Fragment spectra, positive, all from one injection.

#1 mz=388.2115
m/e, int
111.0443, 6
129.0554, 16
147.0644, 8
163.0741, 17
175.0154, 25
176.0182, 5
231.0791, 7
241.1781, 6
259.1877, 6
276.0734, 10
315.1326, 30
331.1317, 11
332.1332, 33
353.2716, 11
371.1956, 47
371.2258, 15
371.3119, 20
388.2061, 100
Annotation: Fragments with one fitting formula: 129.0554 C6H9O3+, 111.0443 C6H7O2+. Elutes at 62 s.

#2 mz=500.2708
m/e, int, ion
120.9645, 3, 
121.1042, 1, 
123.1166, 1, 
147.1158, 1, 
161.1325, 1, 
164.0077, 2, 
184.0728, 2, 
337.2759, 8, 
359.2558, 2, 
377.2619, 2, 
439.2224, 17, C21H37NaO6P+ loss of C2H7NO
456.1850, 3, 
457.2325, 63, C21H39NaO7P+ loss of C2H5N
465.3093, 1, 
482.3851, 1, 
483.3624, 3, 
498.6666, 3, 
500.2745, 100, C23H44NNaO7P+ precursor
Annotation: A weak lead: LPE 18:2, C23H44NO7P, [M+Na]+. Elutes at 81 s.

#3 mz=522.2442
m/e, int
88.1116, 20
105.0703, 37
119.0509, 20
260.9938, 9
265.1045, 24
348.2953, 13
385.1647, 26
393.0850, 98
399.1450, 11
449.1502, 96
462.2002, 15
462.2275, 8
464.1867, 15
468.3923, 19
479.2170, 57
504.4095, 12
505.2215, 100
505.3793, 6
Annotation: Fragments with one fitting formula: 105.0703 C8H9+, 88.1116 C5H14N+. Elutes at 60 s.

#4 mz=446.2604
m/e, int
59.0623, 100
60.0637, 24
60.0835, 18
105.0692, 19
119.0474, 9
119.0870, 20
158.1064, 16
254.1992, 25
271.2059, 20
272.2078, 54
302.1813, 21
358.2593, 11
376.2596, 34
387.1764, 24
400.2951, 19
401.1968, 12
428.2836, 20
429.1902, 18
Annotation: Fragments with one fitting formula: 105.0692 C8H9+. Elutes at 35 s.

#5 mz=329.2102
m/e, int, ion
98.9846, 14, 
117.0717, 7, 
129.0167, 6, 
129.0717, 4, 
143.0856, 8, C11H11+ loss of C10H18O3
157.0126, 5, 
157.0655, 7, C11H9O+ loss of C10H20O2
171.0798, 14, C12H11O+ loss of C9H18O2
174.9910, 10, 
176.9897, 6, 
185.0838, 7, 
187.1109, 100, C13H15O+ loss of C8H14O2
199.1100, 5, 
213.1290, 11, 
227.1419, 10, C16H19O+ loss of C5H10O2
252.9976, 6, 
269.1877, 25, C19H25O+ loss of C2H4O2
329.2095, 94, C21H29O3+ precursor
Annotation: C21H29O3+; most likely C21H28O3 as [M+H]+. No structure assigned. A better scan would help confirm this. Elutes at 89 s.
Structure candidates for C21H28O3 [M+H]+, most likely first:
  methyl 7-oxodehydroabietate, COC(=O)C1(C)CCCC2(C)c3ccc(C(C)C)cc3C(=O)CC12, p=0.40
  COC(=O)C1(C)CCCC2(C)c3cc(O)c(C(C)C)cc3C=CC12, p=0.11
  C=C(C)c1cc(O)cc2c1CCC1C(C)(C(=O)OC)CCCC21C, p=0.05
  other, p=0.44

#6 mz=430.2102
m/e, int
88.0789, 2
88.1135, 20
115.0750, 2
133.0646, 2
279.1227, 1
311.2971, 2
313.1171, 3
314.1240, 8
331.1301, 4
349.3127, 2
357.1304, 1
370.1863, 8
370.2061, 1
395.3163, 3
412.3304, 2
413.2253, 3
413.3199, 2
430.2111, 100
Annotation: Tentative composition C21H33KN3O4+. This ion alone may not settle the call. Elutes at 51 s.

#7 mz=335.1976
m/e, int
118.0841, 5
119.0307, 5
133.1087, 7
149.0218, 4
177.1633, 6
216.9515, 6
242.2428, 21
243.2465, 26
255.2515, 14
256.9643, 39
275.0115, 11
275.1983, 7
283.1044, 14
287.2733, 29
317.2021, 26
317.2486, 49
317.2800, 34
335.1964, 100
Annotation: The ion is C18H32KO3+. This ion alone may not settle the call. Elutes at 53 s.

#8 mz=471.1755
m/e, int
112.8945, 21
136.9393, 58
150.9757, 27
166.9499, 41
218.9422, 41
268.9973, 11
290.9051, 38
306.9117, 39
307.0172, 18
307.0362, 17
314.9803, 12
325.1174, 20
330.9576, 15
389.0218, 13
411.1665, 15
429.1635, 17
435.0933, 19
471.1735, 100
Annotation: Precursor loses C2H2O to 429.1635, C6H10O4 to 325.1174. Elutes at 23 s.

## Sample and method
Sample origin: Homo sapiens
Preparation in this study: Serum lipid extraction.
Sample metadata: material: serum; method: LC-QTOF positive mode; clinical group: secondary progressive multiple sclerosis
Dataset: Metabolomics Workbench ST000688 - GNPS - Biomarkers for different types of Multiple Scelerosis (MS) (BMS vs SPMS lipidomics)
Keywords: Metabolomics Workbench, ST000688, MS analysis
